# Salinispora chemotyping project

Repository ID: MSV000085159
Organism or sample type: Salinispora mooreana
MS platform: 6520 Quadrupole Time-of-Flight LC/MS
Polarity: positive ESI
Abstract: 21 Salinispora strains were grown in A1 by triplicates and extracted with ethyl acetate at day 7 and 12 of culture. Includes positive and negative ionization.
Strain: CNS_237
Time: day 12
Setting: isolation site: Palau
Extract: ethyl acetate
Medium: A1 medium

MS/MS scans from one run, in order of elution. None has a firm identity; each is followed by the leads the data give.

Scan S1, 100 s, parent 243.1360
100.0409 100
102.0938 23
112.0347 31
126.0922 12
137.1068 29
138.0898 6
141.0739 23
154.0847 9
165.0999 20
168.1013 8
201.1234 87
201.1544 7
Best ion formula, uncertain: C11H19N2O4+. This scan alone may not settle the call. Much of the strong signal is not assigned to this ion.

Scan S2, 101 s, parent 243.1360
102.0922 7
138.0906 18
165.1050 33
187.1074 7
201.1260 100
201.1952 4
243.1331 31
Best ion formula, uncertain: C11H19N2O4+. This scan alone may not settle the call. Much of the strong signal is not assigned to this ion.

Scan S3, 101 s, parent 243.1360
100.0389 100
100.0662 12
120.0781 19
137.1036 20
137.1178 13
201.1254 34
[M+H]+ of C11H18N2O4; best candidate, uncertain: UNII-73HDP58ZFK, CC(=O)N(O)CCCCCN1C(=O)CCC1=O. This scan alone may not settle the call.
Annotated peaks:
- 100.0389 C4H6NO2+ loss of C7H13NO2
Ranked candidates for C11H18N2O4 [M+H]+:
- UNII-73HDP58ZFK, CC(=O)N(O)CCCCCN1C(=O)CCC1=O, p=0.55
- other, p=0.45

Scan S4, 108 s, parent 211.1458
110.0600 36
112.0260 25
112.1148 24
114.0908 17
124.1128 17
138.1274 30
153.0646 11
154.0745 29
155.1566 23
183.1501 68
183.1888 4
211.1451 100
[M+H]+ of C11H18N2O2; probably Cyclo(proline-leucine), CC(C)CC1NC(=O)C2CCCN2C1=O or a near isomer. Likely class: Carboxylic acids and derivatives.
Annotated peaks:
- 110.0600 C6H8NO+ loss of C5H11NO
- 112.0260 C4H4N2O2+•
- 114.0908 C6H12NO+ loss of C5H7NO
- 124.1128 C8H14N+ loss of C3H5NO2
- 138.1274 C9H16N+ loss of C2H3NO2
- 153.0646 C7H9N2O2+ loss of C4H10
- 154.0745 C7H10N2O2+•
- 183.1501 C10H19N2O+ loss of CO
- 211.1451 precursor
Ranked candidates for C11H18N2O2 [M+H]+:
- Cyclo(proline-leucine), CC(C)CC1NC(=O)C2CCCN2C1=O, p=0.74
- other, p=0.26

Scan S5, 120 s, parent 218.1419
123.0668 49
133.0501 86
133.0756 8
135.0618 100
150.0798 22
C11H16N5+; most likely C11H15N5 as [M+H]+. No structure assigned. This scan alone may not settle the call.
Annotated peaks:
- 123.0668 C5H7N4+ loss of C6H9N
- 133.0501 C6H5N4+ loss of C5H11N
- 133.0756 C8H9N2+ loss of C3H7N3
Ranked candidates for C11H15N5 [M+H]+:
- 9-methyl-N-(3-methylbut-2-enyl)purin-6-amine, CC(C)=CCNc1ncnc2c1ncn2C, p=0.36
- CC(C)=CCNc1ncnc2c1cnn2C, p=0.18
- 7-methyl-N-(3-methylbut-2-enyl)purin-6-amine, CC(C)=CCNc1ncnc2ncn(C)c12, p=0.11
- other, p=0.35

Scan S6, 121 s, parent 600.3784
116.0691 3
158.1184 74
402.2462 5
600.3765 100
Ranked ion formulas (unconfirmed): C31H54NO10+, score 0.11. Small ions: 158.1184 C8H16NO2+.

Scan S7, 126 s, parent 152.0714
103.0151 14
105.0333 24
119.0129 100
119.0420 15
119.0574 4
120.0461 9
Best ion formula, uncertain: C8H10NO2+. Much of the strong signal is not assigned to this ion.

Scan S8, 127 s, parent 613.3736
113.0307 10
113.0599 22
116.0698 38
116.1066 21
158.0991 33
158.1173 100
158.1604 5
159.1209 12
Ranked ion formulas (unconfirmed): C28H57N2O10S+, score 0.63. If C28H57N2O10S+: fragment formulas: 158.1173 C8H16NO2+, 158.0991 C8H16NS+, 116.1066 C6H14NO+, 116.0698 C5H10NO2+, 113.0599 C6H9O2+.

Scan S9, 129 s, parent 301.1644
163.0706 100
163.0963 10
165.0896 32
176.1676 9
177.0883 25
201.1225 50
C11H21N6O4+; most likely C11H20N6O4 as [M+H]+. No structure assigned. This scan alone may not settle the call.
Annotated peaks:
- 163.0706 C5H11N2O4+ loss of C6H10N4
- 177.0883 C9H11N3O+•
- 201.1225 C9H17N2O3+ loss of C2H4N4O
Ranked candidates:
- COCNc1nc(N(CO)COC)nc(N(CO)COC)n1 as [M+H-H2O]+, p=0.15
- COCNc1nc(NC(C)=O)nc(N(COC)COC)n1 as [M+H]+, p=0.06
- COCN(CO)c1nc(NCO)nc(N(COC)COC)n1 as [M+H-H2O]+, p=0.05
- COCNc1nc(N(C)COC)nc(N(C=O)COC)n1 as [M+H]+, p=0.03
- other, p=0.71

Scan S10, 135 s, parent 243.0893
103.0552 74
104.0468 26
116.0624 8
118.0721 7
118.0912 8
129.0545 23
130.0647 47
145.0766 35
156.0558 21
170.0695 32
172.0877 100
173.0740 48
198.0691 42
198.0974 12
[M+H]+ of C12H10N4O2; best candidate, uncertain: lumichrome, Cc1cc2nc3[nH]c(=O)[nH]c(=O)c3nc2cc1C. This scan alone may not settle the call.
Annotated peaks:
- 103.0552 C8H7+ loss of C4H4N4O2
- 130.0647 C9H8N+ loss of C3H3N3O2
- 145.0766 C9H9N2+ loss of C3H2N2O2
- 156.0558 C9H6N3+ loss of C3H5NO2
- 172.0877 C10H10N3+ loss of C2HNO2
Ranked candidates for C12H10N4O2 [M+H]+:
- lumichrome, Cc1cc2nc3[nH]c(=O)[nH]c(=O)c3nc2cc1C, p=0.67
- 6,8-dimethyl-1H-benzo[g]pteridine-2,4-dione, Cc1cc(C)c2nc3c(=O)[nH]c(=O)[nH]c3nc2c1, p=0.05
- 6,9-dimethyl-1H-benzo[g]pteridine-2,4-dione, Cc1ccc(C)c2nc3c(=O)[nH]c(=O)[nH]c3nc12, p=0.04
- other, p=0.24

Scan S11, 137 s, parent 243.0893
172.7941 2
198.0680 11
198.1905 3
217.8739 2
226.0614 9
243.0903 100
Best ion formula, uncertain: C11H16ClN2O2+.
Annotated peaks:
- 198.0680 C10H13ClNO+ loss of CH3NO
- 226.0614 C11H13ClNO2+ loss of NH3
- 243.0903 precursor

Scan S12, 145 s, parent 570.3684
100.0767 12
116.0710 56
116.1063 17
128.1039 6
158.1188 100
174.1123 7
Ion formula C30H52NO9+; adduct and structure open.

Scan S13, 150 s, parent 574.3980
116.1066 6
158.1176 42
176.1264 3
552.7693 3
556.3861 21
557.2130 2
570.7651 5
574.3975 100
Ranked ion formulas (unconfirmed): C30H56NO9+, score 0.78. The first would be C30H55NO9 as [M+H]+. If C30H56NO9+: assigned ions: 556.3861 C30H54NO8+, 176.1264 C8H18NO3+, 158.1176 C8H16NO2+, 116.1066 C6H14NO+. Mass differences fit H2O to 556.3861.

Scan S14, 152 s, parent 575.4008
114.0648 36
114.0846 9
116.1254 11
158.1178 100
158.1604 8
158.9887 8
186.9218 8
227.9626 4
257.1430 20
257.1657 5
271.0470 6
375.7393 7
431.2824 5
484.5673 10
Small ions: 158.1178 C8H16NO2+, 114.0648 C4H8N3O+.

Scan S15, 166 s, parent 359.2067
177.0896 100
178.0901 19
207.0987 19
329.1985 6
Ion formula C14H27N6O5+; adduct and structure open. Likely class: Organonitrogen compounds. This scan alone may not settle the call.
Annotated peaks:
- 207.0987 C7H15N2O5+ loss of C7H12N4
Ranked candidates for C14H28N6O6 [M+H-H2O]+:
- COCN(CO)c1nc(N(COC)COC)nc(N(COC)COC)n1, p=0.30
- other, p=0.70

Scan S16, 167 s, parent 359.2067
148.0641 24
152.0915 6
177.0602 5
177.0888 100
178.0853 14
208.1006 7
Ion formula C14H27N6O5+; adduct and structure open. Likely class: Organonitrogen compounds. This scan alone may not settle the call.
Annotated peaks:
- 152.0915 C5H14NO4+
- 177.0602 C4H9N4O4+ loss of C10H18N2O
- 177.0888 C7H9N6+ loss of C7H18O5
- 178.0853 C10H12NO2+ loss of C4H15N5O3
Ranked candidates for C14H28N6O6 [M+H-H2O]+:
- COCN(CO)c1nc(N(COC)COC)nc(N(COC)COC)n1, p=0.30
- other, p=0.70

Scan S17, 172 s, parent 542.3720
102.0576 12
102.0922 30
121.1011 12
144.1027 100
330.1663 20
Small ions: 144.1027 C7H14NO2+, 121.1011 C9H13+, 102.0922 C5H12NO+.

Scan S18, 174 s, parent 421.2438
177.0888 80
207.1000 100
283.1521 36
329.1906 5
[M+H]+ of C16H32N6O7, probably COCOCN(COC)c1nc(N(COC)COC)nc(N(COC)COC)n1. Likely class: Organonitrogen compounds.
Annotated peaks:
- 177.0888 C7H9N6+
Ranked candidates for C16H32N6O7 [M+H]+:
- COCOCN(COC)c1nc(N(COC)COC)nc(N(COC)COC)n1, p=0.75
- other, p=0.25

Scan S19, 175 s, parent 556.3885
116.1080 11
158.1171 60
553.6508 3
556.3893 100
Ranked ion formulas (unconfirmed): C30H54NO8+, score 0.13. Small ions: 116.1080 C6H14NO+.

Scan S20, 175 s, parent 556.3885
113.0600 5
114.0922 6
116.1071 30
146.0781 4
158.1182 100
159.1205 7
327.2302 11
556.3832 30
Small ions: 158.1182 C8H16NO2+, 114.0922 C6H12NO+, 113.0600 C6H9O2+.

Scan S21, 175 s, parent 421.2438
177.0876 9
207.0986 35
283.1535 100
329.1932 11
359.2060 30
[M+H]+ of C16H32N6O7, probably COCOCN(COC)c1nc(N(COC)COC)nc(N(COC)COC)n1. Likely class: Organonitrogen compounds.
Annotated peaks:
- 329.1932 C13H25N6O4+ loss of C3H8O3
Ranked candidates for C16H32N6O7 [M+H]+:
- COCOCN(COC)c1nc(N(COC)COC)nc(N(COC)COC)n1, p=0.74
- other, p=0.26

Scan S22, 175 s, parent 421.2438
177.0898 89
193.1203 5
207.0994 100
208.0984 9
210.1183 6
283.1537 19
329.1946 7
[M+H]+ of C16H32N6O7, probably COCOCN(COC)c1nc(N(COC)COC)nc(N(COC)COC)n1. Likely class: Organonitrogen compounds.
Annotated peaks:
- 177.0898 C11H13O2+
- 207.0994 C8H11N6O+
- 210.1183 C5H16N5O4+
Ranked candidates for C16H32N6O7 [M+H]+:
- COCOCN(COC)c1nc(N(COC)COC)nc(N(COC)COC)n1, p=0.75
- other, p=0.25

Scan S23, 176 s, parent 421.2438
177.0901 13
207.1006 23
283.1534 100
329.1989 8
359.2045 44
[M+H]+ of C16H32N6O7, probably COCOCN(COC)c1nc(N(COC)COC)nc(N(COC)COC)n1. Likely class: Organonitrogen compounds.
Annotated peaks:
- 177.0901 C11H13O2+
- 207.1006 C12H15O3+
- 359.2045 C14H27N6O5+ (*CN(COC)c1nc(N(COC)COC)nc(N(COC)COC)n1)
Ranked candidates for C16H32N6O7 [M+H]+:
- COCOCN(COC)c1nc(N(COC)COC)nc(N(COC)COC)n1, p=0.73
- other, p=0.27

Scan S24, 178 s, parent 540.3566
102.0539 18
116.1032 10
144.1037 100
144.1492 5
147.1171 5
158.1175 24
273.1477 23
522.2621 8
Small ions: 144.1492 C7H18N3+, 102.0539 C4H8NO2+.

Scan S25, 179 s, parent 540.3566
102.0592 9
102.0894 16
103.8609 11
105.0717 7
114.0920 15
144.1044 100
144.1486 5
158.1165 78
Small ions: 144.1486 C7H18N3+, 114.0920 C6H12NO+.

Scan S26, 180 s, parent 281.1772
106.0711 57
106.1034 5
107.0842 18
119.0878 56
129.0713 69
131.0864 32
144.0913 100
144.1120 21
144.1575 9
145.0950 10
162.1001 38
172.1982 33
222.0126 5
Small ions: 131.0864 C10H11+.

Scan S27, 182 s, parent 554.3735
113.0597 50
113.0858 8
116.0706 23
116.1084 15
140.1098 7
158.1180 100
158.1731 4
Ion formula C30H52NO8+; adduct and structure open. Likely class: Organooxygen compounds. This scan alone may not settle the call.
Annotated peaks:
- 113.0597 C6H9O2+
- 116.0706 C5H10NO2+
- 158.1180 C8H16NO2+

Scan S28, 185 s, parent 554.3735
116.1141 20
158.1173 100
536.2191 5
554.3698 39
C30H52NO8+; most likely C30H51NO8 as [M+H]+. No structure assigned. Likely class: Organooxygen compounds. This scan alone may not settle the call.
Annotated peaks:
- 158.1173 C8H16NO2+
- 554.3698 precursor
Ranked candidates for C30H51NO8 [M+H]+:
- CCC1OC(=O)CC(O)C(C)C(OC2OC(C)CC(N(C)C)C2O)C(C)CC(C)C(=O)C=CC2(C)OC2C1C, p=0.17
- Izenamicin B2, CCC1OC(=O)CC(O)C(C)C(OC2OC(C)CC(N(C)C)C2O)C(C)CC(C)C(=O)C=CC(C)=CC1CO, p=0.14
- CCC1OC(=O)C(C)C(O)C(C)C(OC2OC(C)CC(N(C)C)C2O)C(C)(OC)CC(C)=C2OC1(C)C=C2C, p=0.05
- CCC1OC(=O)C(C)=CC(C)C(OC2OC(C)CC(N(C)C)C2O)C(C)(OC)CC(C)C(=O)C(C)=CC1(C)O, p=0.03
- other, p=0.61

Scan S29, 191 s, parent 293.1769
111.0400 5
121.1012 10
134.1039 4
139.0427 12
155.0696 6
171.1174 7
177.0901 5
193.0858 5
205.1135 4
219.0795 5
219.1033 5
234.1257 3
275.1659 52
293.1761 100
Best ion formula, uncertain: C17H25O4+. This scan alone may not settle the call.
